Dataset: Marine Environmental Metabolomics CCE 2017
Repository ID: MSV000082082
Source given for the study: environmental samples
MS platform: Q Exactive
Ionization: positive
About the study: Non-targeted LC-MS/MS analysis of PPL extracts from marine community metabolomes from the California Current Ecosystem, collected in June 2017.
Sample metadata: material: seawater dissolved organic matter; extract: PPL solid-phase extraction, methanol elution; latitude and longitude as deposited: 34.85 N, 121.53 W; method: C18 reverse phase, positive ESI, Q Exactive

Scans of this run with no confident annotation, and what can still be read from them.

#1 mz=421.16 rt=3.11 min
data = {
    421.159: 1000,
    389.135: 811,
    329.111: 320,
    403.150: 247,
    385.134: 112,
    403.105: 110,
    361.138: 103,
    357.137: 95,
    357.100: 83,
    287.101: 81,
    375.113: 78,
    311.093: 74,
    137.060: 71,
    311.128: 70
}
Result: Low-mass fragments fit 137.060 C8H9O2+.

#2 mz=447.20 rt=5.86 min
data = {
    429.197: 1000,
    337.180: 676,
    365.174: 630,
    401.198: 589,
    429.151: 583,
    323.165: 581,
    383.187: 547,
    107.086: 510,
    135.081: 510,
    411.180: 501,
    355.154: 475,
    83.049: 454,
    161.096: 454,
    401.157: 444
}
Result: Low-mass fragments fit 135.081 C9H11O+, 107.086 C8H11+, 83.049 C5H7O+.

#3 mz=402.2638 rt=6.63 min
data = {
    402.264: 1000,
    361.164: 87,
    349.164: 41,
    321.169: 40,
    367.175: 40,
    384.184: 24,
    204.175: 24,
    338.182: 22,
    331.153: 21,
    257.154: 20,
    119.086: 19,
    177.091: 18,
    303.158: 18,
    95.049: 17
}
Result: Low-mass fragments fit 119.086 C9H11+, 95.049 C6H7O+.
